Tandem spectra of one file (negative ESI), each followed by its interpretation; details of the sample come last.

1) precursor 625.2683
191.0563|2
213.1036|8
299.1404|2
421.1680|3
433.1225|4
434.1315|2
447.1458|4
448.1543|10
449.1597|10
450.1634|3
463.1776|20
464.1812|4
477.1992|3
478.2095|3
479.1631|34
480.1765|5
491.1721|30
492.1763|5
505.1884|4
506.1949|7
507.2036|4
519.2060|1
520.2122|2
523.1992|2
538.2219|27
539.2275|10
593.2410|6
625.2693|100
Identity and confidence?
C35H37N4O7-; most likely C35H38N4O7 as [M-H]-. No structure assigned. (p = 0.90). CE 27.5.
Fragment ions: 191.0563 = C7H11O6-; 213.1036 = C13H13N2O-; 299.1404 = C17H19N2O3-; 421.1680 = C26H21N4O2-; 433.1225 = C32H17O2- (loss of C3H20N4O5); 477.1992 = C34H25N2O- (loss of CH12N2O6); 479.1631 = C29H23N2O5- (loss of C6H14N2O2); 480.1765 = C25H26N3O7- (loss of C10H11N); 491.1721 = C29H23N4O4- (loss of C6H14O3); 505.1884 = C30H25N4O4- (loss of C5H12O3); 506.1949 = C27H28N3O7- (loss of C8H9N); 507.2036 = C30H27N4O4- (loss of C5H10O3); 523.1992 = C30H27N4O5- (loss of C5H10O2); 538.2219 = C31H30N4O5-•; 593.2410 = C34H33N4O6- (loss of CH4O); 625.2693 = C35H37N4O7- (precursor)

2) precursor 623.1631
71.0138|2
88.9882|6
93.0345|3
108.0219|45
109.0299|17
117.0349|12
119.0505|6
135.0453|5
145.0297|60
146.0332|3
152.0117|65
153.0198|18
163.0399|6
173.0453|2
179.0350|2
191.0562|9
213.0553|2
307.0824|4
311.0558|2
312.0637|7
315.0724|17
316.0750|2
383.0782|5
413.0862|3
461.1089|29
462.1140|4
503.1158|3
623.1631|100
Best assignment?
Candidate ion formulas, none certain: C28H31O16- (92% of fragment height). The first would be C28H32O16 as [M-H]-. If C28H31O16-: peaks explained: 461.1089 C22H21O11-, 383.0782 C20H15O8-, 315.0724 C13H15O9-, 307.0824 C15H15O7-, 191.0562 C7H11O6-, 163.0399 C9H7O3-, 153.0198 C7H5O4-, 145.0297 C9H5O2-, 135.0453 C8H7O2-, 119.0505 C8H7O-, 117.0349 C8H5O-, 109.0299 C6H5O2-, 93.0345 C6H5O-, 88.9882 C2HO4-. CE 27.5.

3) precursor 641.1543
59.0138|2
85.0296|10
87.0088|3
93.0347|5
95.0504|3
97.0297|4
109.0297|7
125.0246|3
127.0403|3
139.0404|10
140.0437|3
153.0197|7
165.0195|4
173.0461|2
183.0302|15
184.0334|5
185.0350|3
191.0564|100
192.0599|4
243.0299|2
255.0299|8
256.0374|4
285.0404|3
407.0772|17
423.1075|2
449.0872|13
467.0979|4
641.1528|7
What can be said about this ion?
Low-mass fragments fit 139.0404 C7H7O3-, 109.0297 C6H5O2-, 93.0347 C6H5O-, 85.0296 C4H5O2-. CE 27.5.

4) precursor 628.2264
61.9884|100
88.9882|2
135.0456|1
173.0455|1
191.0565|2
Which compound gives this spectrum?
Candidate ion formulas, none certain: C28H38NO15- (100% of fragment height). CE 27.5.

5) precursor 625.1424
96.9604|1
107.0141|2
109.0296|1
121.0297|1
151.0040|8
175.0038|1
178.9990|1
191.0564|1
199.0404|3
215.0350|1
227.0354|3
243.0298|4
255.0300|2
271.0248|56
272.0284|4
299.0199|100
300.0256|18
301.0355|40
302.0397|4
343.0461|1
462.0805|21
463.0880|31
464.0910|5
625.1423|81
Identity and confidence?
[M-H]- of C27H30O17; a weak lead is q-Gal-glu, O=c1c(OC2OC(CO)C(O)C(O)C2O)c(-c2ccc(O)c(O)c2)oc2cc(OC3OC(CO)C(O)C(O)C3O)cc(O)c12 or something close to it. Likely class: Flavonoids. (p = 0.65). CE 27.5.
Possible structures for C27H30O17 [M-H]- (probability): q-Gal-glu, O=c1c(OC2OC(CO)C(O)C(O)C2O)c(-c2ccc(O)c(O)c2)oc2cc(OC3OC(CO)C(O)C(O)C3O)cc(O)c12 65%; COC1OC(Oc2cc(O)c3c(=O)c(OC4OC(CO)C(O)C(O)C4O)c(-c4ccc(O)c(O)c4)oc3c2)C(O)C(O)C1O 4%; something else 31%
Fragment ions: 301.0355 = C15H9O7-; 462.0805 = C21H18O12-•; 463.0880 = C21H19O12- (loss of C6H10O5); 625.1423 = C27H29O17- (precursor)

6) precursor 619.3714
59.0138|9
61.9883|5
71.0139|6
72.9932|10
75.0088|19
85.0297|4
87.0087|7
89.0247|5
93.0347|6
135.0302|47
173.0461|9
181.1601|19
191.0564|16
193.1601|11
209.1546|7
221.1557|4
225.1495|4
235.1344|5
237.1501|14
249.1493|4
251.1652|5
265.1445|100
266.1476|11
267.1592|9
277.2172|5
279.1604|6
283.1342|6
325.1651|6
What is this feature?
Low-mass fragments fit 93.0347 C6H5O-, 87.0087 C3H3O3-, 75.0088 C2H3O3-, 72.9932 C2HO3-, 71.0139 C3H3O2-, 59.0138 C2H3O2-. CE 27.5.

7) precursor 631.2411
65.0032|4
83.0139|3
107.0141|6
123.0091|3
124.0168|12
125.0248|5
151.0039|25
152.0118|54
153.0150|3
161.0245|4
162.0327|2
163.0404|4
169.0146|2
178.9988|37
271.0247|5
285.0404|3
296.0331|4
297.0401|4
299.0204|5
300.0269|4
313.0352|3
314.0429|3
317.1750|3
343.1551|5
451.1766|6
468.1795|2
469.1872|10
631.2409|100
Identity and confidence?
Ion formula probably C32H39O13-. (p = 0.58). CE 27.5.
Possible structures for C32H40O13 [M-H]- (probability): CCCCCCCCCC(=O)Cc1cc(O)c(O)cc1-c1oc2cc(O)cc(O)c2c(=O)c1OC1OC(CO)C(O)C(O)C1O 10%; CCCCCCCCCC(=O)Cc1c(-c2oc3cc(O)cc(O)c3c(=O)c2OC2OC(CO)C(O)C(O)C2O)ccc(O)c1O 4%; something else 86%
Fragment ions: 65.0032 = C4HO-; 83.0139 = C4H3O2-; 124.0168 = C6H4O3-•; 125.0248 = C6H5O3-; 152.0118 = C7H4O4-•; 161.0245 = C9H5O3-; 163.0404 = C9H7O3-; 169.0146 = C7H5O5-; 285.0404 = C15H9O6-; 297.0401 = C16H9O6-; 313.0352 = C16H9O7-; 317.1750 = C19H25O4-; 343.1551 = C20H23O5-; 451.1766 = C26H27O7- (loss of C6H12O6); 469.1872 = C26H29O8- (loss of C6H10O5); 631.2409 = C32H39O13- (precursor)

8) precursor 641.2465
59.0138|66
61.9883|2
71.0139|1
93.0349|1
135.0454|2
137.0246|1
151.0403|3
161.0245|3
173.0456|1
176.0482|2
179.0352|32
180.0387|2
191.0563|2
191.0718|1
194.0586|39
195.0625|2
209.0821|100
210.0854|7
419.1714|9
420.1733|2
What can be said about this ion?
C30H41O15-; most likely C28H38O13 as [M+CH3COO]-. No structure assigned. (p = 0.86). CE 27.5.
Possible structures for C28H38O13 [M+CH3COO]- (probability): COc1cc(C=CCO)cc(OC)c1OC(C)C(O)c1cc(OC)c(OC2OC(CO)C(O)C(O)C2O)c(OC)c1 22%; COc1cc(C=CCO)cc(OC)c1OC(CO)Cc1cc(OC)c(OC2OC(CO)C(O)C(O)C2O)c(OC)c1 (in silico) 9%; something else 69%
Fragment ions: 59.0138 = C2H3O2-; 179.0352 = C9H7O4-; 194.0586 = C10H10O4-•; 209.0821 = C11H13O4-; 419.1714 = C22H27O8-

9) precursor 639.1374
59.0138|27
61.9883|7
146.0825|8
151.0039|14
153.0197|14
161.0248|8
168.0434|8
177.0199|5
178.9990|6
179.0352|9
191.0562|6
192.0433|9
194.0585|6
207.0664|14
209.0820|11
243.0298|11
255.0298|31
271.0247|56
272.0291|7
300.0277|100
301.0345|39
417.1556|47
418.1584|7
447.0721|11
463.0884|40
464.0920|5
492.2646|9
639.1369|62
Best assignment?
[M-H]- of C31H28O15; a weak lead is Quercetin-3-O-(6"-feruloyl)-.beta.-galactopyranoside, COc1cc(C=CC(=O)OCC2OC(Oc3c(-c4ccc(O)c(O)c4)oc4cc(O)cc(O)c4c3=O)C(O)C(O)C2O)ccc1O or something close to it. (p = 0.52). CE 27.5.
Possible structures for C31H28O15 [M-H]- (probability): Quercetin-3-O-(6"-feruloyl)-.beta.-galactopyranoside, COc1cc(C=CC(=O)OCC2OC(Oc3c(-c4ccc(O)c(O)c4)oc4cc(O)cc(O)c4c3=O)C(O)C(O)C2O)ccc1O 38%; COc1ccc(C=CC(=O)OCC2OC(Oc3c(-c4ccc(O)c(O)c4)oc4cc(O)cc(O)c4c3=O)C(O)C(O)C2O)cc1O (in silico) 3%; something else 59%
Fragment ions: 59.0138 = C2H3O2-; 153.0197 = C7H5O4-; 161.0248 = C9H5O3-; 177.0199 = C9H5O4-; 179.0352 = C9H7O4-; 191.0562 = C7H11O6-; 207.0664 = C11H11O4-; 209.0820 = C11H13O4-; 243.0298 = C13H7O5-; 300.0277 = C15H8O7-•; 447.0721 = C24H15O9- (loss of C7H12O6); 463.0884 = C21H19O12- (loss of C10H8O3); 639.1369 = C31H27O15- (precursor)

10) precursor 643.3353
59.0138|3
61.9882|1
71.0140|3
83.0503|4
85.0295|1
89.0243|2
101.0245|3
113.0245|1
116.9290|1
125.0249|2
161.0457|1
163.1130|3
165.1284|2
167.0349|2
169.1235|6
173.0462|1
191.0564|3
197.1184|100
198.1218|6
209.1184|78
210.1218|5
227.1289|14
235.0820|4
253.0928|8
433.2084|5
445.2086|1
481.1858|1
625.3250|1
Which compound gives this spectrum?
C32H51O13-; most likely C32H52O13 as [M-H]-. No structure assigned. (p = 0.72). CE 27.5.
Fragment ions: 169.1235 = C10H17O2-; 197.1184 = C11H17O3-; 209.1184 = C12H17O3-; 227.1289 = C12H19O4-; 253.0928 = C9H17O8-; 433.2084 = C20H33O10-

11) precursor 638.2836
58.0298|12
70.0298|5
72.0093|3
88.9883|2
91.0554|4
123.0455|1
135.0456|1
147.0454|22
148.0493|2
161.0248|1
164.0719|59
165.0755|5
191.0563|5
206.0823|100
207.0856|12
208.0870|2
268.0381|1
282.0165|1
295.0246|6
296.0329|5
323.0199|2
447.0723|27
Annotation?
Ion formula probably C31H44NO13-. (p = 0.66). CE 27.5.
Fragment ions: 58.0298 = C2H4NO-; 70.0298 = C3H4NO-; 91.0554 = C7H7-; 147.0454 = C9H7O2-; 164.0719 = C9H10NO2-; 191.0563 = C7H11O6-; 206.0823 = C11H12NO3-

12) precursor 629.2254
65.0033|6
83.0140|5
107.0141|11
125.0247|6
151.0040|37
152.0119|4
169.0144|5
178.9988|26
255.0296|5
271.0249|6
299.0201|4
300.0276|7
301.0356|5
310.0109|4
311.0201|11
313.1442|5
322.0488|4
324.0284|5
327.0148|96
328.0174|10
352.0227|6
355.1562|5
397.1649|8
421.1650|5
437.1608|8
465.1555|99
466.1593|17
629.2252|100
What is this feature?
Low-mass fragments fit 125.0247 C6H5O3-. Candidate ion formulas, none certain: C32H37O13- (94% of fragment height). CE 27.5.

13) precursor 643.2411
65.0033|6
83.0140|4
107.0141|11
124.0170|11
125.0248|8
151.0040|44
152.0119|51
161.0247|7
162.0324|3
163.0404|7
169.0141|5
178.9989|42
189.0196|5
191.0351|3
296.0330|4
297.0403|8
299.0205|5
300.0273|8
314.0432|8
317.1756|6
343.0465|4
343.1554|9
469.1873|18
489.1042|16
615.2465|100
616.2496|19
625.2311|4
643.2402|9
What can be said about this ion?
Losses from the precursor: CO to 615.2465. Candidate ion formulas, none certain: C33H39O13- (94% of fragment height); C34H35N4O9- (94% of fragment height). The first would be C33H40O13 as [M-H]-. If C33H39O13-: fragment formulas: 625.2311 C33H37O12-, 615.2465 C32H39O12-, 489.1042 C23H21O12-, 469.1873 C26H29O8-, 343.1554 C20H23O5-, 343.0465 C17H11O8-, 317.1756 C19H25O4-, 297.0403 C16H9O6-, 169.0141 C7H5O5-, 163.0404 C9H7O3-, 161.0247 C9H5O3-, 125.0248 C6H5O3-, 65.0033 C4HO-. CE 27.5.

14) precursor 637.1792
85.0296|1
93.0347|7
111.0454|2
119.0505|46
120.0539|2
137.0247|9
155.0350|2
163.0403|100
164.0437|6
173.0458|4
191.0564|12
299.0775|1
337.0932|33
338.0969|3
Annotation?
C29H33O16-; most likely C29H34O16 as [M-H]-. No structure assigned. (p = 0.75). CE 27.5.
Fragment ions: 93.0347 = C6H5O-; 119.0505 = C8H7O-; 137.0247 = C7H5O3-; 163.0403 = C9H7O3-; 173.0458 = C7H9O5-; 191.0564 = C7H11O6-; 337.0932 = C16H17O8-

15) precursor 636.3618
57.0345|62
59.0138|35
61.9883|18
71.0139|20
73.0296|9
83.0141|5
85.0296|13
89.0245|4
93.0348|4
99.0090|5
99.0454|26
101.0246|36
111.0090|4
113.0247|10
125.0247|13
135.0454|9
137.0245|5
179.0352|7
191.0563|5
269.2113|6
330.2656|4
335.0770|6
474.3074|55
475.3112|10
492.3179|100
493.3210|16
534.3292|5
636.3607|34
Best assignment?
Low-mass fragments fit 125.0247 C6H5O3-, 113.0247 C5H5O3-, 101.0246 C4H5O3-, 99.0454 C5H7O2-, 85.0296 C4H5O2-, 83.0141 C4H3O2-, 73.0296 C3H5O2-, 71.0139 C3H3O2-, 59.0138 C2H3O2-, 57.0345 C3H5O-. CE 27.5.

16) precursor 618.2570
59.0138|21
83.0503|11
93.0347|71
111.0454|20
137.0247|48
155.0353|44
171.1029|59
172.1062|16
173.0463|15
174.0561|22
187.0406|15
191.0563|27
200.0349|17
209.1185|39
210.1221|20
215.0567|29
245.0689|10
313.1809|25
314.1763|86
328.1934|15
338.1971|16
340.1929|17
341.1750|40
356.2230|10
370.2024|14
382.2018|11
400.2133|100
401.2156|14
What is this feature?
Low-mass fragments fit 171.1029 C9H15O3-, 155.0353 C7H7O4-, 111.0454 C6H7O2-, 93.0347 C6H5O-, 83.0503 C5H7O-, 59.0138 C2H3O2-. Commonly read as 93.0347 (phenolate), though other structures fit. Candidate ion formulas, none certain: C31H40NO12- (93% of fragment height). CE 27.5.

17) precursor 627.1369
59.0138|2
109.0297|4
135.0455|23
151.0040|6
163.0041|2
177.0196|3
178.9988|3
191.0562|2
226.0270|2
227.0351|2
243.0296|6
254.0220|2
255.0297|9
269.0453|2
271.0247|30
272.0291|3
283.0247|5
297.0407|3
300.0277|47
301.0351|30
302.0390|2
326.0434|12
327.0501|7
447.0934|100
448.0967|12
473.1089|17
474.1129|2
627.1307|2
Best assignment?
Candidate ion formulas, none certain: C30H27O15- (97% of fragment height). CE 27.5.

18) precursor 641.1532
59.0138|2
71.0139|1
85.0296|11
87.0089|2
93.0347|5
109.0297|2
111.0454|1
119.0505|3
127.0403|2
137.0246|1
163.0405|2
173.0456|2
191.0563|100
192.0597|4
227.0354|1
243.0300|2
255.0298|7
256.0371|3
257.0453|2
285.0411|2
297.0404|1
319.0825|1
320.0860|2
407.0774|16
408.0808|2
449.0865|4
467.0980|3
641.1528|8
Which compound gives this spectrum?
Low-mass fragments fit 93.0347 C6H5O-, 85.0296 C4H5O2-. CE 27.5.

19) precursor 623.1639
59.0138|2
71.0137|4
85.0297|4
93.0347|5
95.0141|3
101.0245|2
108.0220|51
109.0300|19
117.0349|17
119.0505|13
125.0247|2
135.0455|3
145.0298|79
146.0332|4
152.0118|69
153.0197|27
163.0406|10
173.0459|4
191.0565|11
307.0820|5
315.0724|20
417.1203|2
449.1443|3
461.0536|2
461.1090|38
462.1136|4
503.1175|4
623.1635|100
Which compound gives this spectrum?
Low-mass fragments fit 109.0300 C6H5O2-, 93.0347 C6H5O-, 85.0297 C4H5O2-. CE 27.5.

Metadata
Organism listed for the study: Houttuynia cordata
Instrument: Q Exactive
Project: Reference metabolome of Houttuynia cordata, several tissues, redundant spectra removed
